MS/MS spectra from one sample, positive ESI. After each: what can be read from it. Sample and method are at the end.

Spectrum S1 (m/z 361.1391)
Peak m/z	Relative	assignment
273.123	100	C15H17N2O3+
255.110	60	C15H15N2O2+
301.117	41	C16H17N2O4+
200.093	31	C12H12N2O+•
283.105	26	C16H15N2O3+
227.116	23	C14H15N2O+
199.124	21
274.128	17
241.098	14
199.087	14	C12H11N2O+
213.097	12	C10H15NO4+•
228.089	11	C13H12N2O2+•
256.113	10
185.106	10	C12H13N2+
234.148	7
228.118	7
284.110	7
206.157	7
214.104	6
240.090	6
361.134	6	precursor
242.103	6
Result: Ion C18H21N2O6+, likely [M+H]+ of C18H20N2O6; structure open. tR 3.1 min.

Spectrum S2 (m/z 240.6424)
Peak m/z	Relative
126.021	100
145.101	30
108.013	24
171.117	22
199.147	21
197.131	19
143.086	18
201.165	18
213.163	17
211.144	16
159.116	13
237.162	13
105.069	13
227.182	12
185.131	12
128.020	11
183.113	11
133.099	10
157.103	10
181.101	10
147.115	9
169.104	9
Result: No annotation. tR 4.0 min.

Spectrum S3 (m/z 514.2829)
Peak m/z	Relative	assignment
209.135	100	C13H21S+
126.022	85	C2H8NO3S+
335.237	84
227.143	77	C16H19O+
333.217	73	C24H29O+
223.149	64	C14H23S+
157.099	54
208.063	51	C7H14NO4S+
197.134	47	C12H21S+
183.116	46	C14H15+
317.222	43
351.233	41	C21H35O2S+
211.151	36	C13H23S+
460.248	36	C26H38NO4S+
155.083	34
195.118	32	C12H19S+
210.137	31
315.205	31
255.116	29	C20H15+
235.142	28
193.098	27
156.137	27	C9H18NO+
Result: Ion C26H44NO7S+, likely [M+H]+ of C26H43NO7S; structure open. Likely class: Steroids and steroid derivatives. tR 3.5 min.
Candidates for C26H43NO7S [M+H]+, with the chance of each: 7-oxo-taurodeoxycholate, CC(CCC(=O)NCCS(=O)(=O)O)C1CCC2C3C(=O)CC4CC(O)CCC4(C)C3CC(O)C12C: 31%; CC(CCC(=O)NCCS(=O)(=O)O)C1CCC23C4C(CC(O)C12C)C1(C)CCC(O)CC1CC43O: 4%; not listed: 65%

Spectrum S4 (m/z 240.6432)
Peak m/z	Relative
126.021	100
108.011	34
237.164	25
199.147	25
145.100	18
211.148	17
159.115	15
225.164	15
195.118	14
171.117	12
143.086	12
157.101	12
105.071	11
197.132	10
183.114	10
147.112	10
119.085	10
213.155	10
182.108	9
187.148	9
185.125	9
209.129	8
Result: No confident match or formula. tR 3.9 min.

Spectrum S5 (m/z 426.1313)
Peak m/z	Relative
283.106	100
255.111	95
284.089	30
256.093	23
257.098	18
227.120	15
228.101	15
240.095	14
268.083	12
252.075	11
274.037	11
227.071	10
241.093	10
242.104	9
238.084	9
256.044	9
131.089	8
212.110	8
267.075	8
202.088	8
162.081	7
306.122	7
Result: Tentative formulas, best first: C18H24N3O7S+, score 0.22. tR 3.0 min.

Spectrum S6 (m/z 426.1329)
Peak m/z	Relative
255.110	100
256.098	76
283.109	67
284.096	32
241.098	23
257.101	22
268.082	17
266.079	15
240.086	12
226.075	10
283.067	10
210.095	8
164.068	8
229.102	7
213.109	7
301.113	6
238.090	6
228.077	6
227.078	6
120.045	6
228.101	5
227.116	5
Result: Tentative formulas, best first: C18H24N3O7S+, score 0.12. tR 2.9 min.

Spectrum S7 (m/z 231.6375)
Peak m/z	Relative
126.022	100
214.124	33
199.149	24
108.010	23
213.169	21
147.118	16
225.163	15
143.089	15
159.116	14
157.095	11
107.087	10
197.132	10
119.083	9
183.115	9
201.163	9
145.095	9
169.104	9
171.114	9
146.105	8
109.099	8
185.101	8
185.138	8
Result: Not annotated. tR 3.9 min.

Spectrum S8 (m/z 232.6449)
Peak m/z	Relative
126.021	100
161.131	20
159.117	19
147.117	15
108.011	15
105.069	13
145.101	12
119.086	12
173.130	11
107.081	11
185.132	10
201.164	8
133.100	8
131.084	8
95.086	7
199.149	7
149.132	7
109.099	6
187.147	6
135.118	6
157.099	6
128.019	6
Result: No confident match or formula. tR 4.2 min.

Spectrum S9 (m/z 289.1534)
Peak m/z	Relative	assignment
158.058	100	C10H8NO+
243.150	66
160.074	40	C10H10NO+
130.065	21	C9H8N+
144.099	17
159.067	17	C10H9NO+•
202.108	15	C12H14N2O+•
187.087	15	C11H11N2O+
110.098	14
229.095	13	C13H13N2O2+
146.058	12
205.090	10
132.043	10	C8H6NO+
142.050	9	C6H8NO3+
156.099	9
186.053	9	C11H8NO2+
205.067	8
243.114	8
201.065	8	C11H9N2O2+
244.143	8
129.059	7
148.071	7
Result: Ion C16H21N2O3+, likely [M+H]+ of C16H20N2O3; structure open. tR 2.9 min.
Candidates for C16H20N2O3 [M+H]+, with the chance of each: O=C(O)C(Cc1c[nH]c2ccc(O)cc12)NC1CCCC1: 18%; Indole-3-acetyl-L-leucine, CC(C)CC(NC(=O)Cc1c[nH]c2ccccc12)C(=O)O: 5%; CC(C)=CCNC(Cc1c[nH]c2ccc(O)cc12)C(=O)O: 3%; not listed: 74%

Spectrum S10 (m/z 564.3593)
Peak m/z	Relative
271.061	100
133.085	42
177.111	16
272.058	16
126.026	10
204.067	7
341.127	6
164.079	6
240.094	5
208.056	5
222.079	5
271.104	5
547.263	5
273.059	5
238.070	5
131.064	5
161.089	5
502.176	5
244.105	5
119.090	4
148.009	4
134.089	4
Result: Composition C24H54NO13+; not identified further. This scan alone may not settle the call. tR 3.2 min.

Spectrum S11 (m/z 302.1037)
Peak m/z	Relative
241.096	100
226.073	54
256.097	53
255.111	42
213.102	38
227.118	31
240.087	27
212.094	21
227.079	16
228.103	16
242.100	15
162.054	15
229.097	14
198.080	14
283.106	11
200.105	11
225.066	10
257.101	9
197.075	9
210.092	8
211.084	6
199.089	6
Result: Ion formula probably C16H16NO5+. tR 3.3 min.

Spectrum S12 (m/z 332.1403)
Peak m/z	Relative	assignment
332.141	100	precursor
314.130	30	C17H17FN3O2+
231.056	24	C12H8FN2O2+
241.095	14
249.066	11	C12H10FN2O3+
315.140	9
186.074	8
149.061	8	C6H10FO3+
230.074	7	C14H11FO2+•
217.079	7
312.132	7	C17H18N3O3+
229.091	7
249.035	7
227.106	7
238.076	7	C14H9FN3+
210.089	7	C14H12NO+
214.108	7	C13H14N2O+•
225.078	6
202.104	6
194.043	6
215.083	6	C9H12FN2O3+
255.111	6	C15H15N2O2+
Result: Ion C17H19FN3O3+, likely [M+H]+ of C17H18FN3O3; structure open. Likely class: Quinolines and derivatives. tR 3.4 min.

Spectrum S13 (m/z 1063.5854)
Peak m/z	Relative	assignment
460.252	100
478.263	53
496.267	38
335.231	26	C19H31N2O3+
461.250	23
479.261	19
514.288	17
301.110	13
346.112	13
175.121	12
497.280	11
336.249	10
368.083	8
554.278	8
462.243	7
255.117	7
478.171	7
498.268	7
336.226	6
515.290	6
476.257	6
302.124	5
Result: Ion C52H91N2O16S2+, likely [2M+H]+ of C26H45NO8S; structure open. Likely class: Steroids and steroid derivatives. Another ion of the same compound would help confirm this. tR 3.5 min.

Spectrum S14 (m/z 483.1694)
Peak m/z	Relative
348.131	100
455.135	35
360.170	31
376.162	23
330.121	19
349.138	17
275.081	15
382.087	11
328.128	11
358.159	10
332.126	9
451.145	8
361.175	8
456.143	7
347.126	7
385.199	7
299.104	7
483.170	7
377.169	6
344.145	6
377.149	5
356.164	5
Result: Neutral losses: C2H4 to 455.135. Tentative formulas, best first: C22H32N2O6PS+, score 0.20. tR 2.8 min.

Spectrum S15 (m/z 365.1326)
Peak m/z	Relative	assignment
287.102	100	C15H15N2O4+
347.122	99	C17H19N2O6+
241.097	98	C14H13N2O2+
301.116	73	C16H17N2O4+
226.087	71
269.094	47
268.097	46	C16H14NO3+
208.061	45	C10H10NO4+
284.090	43	C16H14NO4+
138.055	43	C7H8NO2+
256.095	37	C15H14NO3+
319.127	36	C16H19N2O5+
166.051	36	C11H6N2+•
240.102	34	C15H14NO2+
283.108	31	C16H15N2O3+
198.092	31	C13H12NO+
286.107	31	C16H16NO4+
227.089	30
164.072	26
311.101	26	C17H15N2O4+
182.083	25	C12H10N2+•
348.128	25
Result: Ion C17H21N2O7+, likely [M+H]+ of C17H20N2O7; structure open. tR 2.8 min.

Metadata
Source given for the study: animalia
Mass spectrometer: maXis
Preparation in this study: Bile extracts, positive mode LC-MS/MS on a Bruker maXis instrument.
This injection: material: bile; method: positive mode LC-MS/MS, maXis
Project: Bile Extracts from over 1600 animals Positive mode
